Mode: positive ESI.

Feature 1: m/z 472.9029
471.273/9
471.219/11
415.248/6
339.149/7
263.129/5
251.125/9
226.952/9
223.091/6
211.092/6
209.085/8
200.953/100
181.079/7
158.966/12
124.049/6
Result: Likely inorganic or metal-containing ion. This scan alone may not settle the call. Observed at 12.0 min.

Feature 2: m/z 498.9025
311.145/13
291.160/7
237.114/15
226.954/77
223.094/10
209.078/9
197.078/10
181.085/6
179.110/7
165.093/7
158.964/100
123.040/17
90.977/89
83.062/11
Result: Reads as salt cluster ion (C7H7O14Na8+). Observed at 11.8 min.

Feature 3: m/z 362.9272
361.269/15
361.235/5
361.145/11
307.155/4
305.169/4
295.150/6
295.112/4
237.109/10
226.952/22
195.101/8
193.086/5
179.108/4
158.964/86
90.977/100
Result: Likely inorganic or metal-containing ion. Observed at 12.2 min.

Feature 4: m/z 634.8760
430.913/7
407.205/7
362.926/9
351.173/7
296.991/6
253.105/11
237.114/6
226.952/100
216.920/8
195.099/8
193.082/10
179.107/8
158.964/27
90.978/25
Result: Likely inorganic or metal-containing ion. This scan alone may not settle the call. Observed at 12.3 min.

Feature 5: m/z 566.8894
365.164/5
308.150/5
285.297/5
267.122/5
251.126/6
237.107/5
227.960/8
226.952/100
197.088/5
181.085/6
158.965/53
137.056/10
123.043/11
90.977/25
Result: Likely inorganic or metal-containing ion. Observed at 12.0 min.

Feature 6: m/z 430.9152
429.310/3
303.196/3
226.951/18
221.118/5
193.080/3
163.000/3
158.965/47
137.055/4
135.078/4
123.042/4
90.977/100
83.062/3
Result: Likely inorganic or metal-containing ion. Observed at 12.2 min.

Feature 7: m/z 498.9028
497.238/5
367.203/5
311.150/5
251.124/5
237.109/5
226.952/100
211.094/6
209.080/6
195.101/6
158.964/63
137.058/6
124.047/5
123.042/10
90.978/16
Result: Reads as salt cluster ion (C7H7O14Na8+). Observed at 11.3 min.

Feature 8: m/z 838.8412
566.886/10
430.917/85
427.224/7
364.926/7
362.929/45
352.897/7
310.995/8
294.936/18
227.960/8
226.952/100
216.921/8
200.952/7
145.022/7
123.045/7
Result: Reads as salt cluster ion (C12H8O20F6Na11+). Observed at 12.4 min.

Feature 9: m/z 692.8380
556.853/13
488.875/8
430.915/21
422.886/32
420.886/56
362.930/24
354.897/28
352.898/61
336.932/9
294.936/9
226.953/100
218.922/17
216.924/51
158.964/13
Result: Likely inorganic or metal-containing ion. Observed at 12.6 min.

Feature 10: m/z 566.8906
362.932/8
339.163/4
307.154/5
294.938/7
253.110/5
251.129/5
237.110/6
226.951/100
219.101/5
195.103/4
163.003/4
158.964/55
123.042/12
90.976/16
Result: Likely inorganic or metal-containing ion. Observed at 12.5 min.

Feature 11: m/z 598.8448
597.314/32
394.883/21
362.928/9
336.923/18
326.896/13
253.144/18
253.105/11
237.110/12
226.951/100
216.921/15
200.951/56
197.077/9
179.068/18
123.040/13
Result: Likely inorganic or metal-containing ion. This scan alone may not settle the call. Observed at 11.5 min.

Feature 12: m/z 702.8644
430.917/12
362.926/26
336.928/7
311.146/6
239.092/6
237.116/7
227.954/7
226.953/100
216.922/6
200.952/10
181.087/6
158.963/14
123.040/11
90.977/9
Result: Reads as salt cluster ion (C7H14O21P2Na9+). Observed at 11.9 min.

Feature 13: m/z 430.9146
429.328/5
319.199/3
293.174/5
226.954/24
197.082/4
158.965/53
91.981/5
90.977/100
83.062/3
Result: Reads as salt cluster ion (C6H6O12Na7+). Observed at 12.8 min.

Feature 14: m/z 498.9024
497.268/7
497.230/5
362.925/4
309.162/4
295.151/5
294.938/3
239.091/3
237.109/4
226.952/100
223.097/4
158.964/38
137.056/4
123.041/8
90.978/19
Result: Reads as salt cluster ion (C7H7O14Na8+). Observed at 12.4 min.

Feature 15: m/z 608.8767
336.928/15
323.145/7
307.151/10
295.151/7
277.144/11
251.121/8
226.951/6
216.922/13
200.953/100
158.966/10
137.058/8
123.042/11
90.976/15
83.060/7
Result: Likely inorganic or metal-containing ion. This scan alone may not settle the call. Observed at 12.7 min.

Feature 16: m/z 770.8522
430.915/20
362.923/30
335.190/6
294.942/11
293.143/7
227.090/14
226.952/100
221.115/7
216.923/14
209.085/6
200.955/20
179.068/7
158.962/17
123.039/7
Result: Reads as salt cluster ion (C11H7O18F6Na10+). Observed at 11.8 min.

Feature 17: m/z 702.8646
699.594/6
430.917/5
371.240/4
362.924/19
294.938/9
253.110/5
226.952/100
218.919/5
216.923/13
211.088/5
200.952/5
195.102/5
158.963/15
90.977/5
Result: Reads as salt cluster ion (C7H14O21P2Na9+). This scan alone may not settle the call. Observed at 12.4 min.

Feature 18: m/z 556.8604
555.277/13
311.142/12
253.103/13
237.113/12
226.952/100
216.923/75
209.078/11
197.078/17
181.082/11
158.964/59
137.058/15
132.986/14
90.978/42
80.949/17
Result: Likely inorganic or metal-containing ion. Observed at 12.4 min.

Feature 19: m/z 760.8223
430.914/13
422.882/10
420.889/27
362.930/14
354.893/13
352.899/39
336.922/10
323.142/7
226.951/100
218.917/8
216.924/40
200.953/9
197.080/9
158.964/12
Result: Reads as salt cluster ion (C10H10O20ClNa12+). Observed at 12.4 min.

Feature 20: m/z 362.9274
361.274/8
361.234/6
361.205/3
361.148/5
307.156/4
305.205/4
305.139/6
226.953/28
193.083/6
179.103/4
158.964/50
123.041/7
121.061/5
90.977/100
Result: Likely inorganic or metal-containing ion. Observed at 11.2 min.

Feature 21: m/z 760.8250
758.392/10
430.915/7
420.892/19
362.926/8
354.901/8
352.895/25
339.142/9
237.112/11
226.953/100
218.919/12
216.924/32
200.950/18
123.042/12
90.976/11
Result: Reads as salt cluster ion (C10H10O20ClNa12+). Observed at 11.4 min.

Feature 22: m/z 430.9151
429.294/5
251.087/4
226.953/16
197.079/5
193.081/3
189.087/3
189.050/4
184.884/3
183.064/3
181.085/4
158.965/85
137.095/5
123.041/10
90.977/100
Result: Reads as salt cluster ion (C6H6O12Na7+). Observed at 11.7 min.

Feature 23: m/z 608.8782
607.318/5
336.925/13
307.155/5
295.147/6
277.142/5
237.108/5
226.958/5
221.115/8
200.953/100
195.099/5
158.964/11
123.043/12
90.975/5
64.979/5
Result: Likely inorganic or metal-containing ion. This scan alone may not settle the call. Observed at 12.1 min.

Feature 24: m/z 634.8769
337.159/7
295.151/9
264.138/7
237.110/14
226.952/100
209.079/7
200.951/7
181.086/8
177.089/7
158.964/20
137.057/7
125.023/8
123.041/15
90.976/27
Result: Likely inorganic or metal-containing ion. This scan alone may not settle the call. Observed at 11.8 min.

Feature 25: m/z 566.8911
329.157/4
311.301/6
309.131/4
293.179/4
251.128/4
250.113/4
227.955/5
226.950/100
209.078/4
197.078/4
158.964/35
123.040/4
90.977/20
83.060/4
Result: Likely inorganic or metal-containing ion. Observed at 11.5 min.

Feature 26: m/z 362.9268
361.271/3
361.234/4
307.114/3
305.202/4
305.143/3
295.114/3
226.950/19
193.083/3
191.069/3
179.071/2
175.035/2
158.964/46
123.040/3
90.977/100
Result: Likely inorganic or metal-containing ion. Observed at 11.7 min.

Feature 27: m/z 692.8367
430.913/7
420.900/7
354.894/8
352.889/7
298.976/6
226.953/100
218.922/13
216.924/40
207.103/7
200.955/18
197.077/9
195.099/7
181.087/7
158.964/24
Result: Likely inorganic or metal-containing ion. Observed at 12.2 min.

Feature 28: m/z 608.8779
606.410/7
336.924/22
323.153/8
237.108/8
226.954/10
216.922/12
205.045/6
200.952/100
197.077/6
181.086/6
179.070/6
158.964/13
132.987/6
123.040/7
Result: Likely inorganic or metal-containing ion. This scan alone may not settle the call. Observed at 11.6 min.

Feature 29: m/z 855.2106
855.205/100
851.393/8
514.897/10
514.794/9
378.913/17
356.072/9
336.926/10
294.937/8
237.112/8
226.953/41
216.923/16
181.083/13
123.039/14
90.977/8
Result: Likely siloxane background ion. This scan alone may not settle the call. Observed at 11.4 min.

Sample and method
Sample origin: Homo sapiens
Instrument: maXis
Run details: clinical group: ulcerative colitis; material: feces
Data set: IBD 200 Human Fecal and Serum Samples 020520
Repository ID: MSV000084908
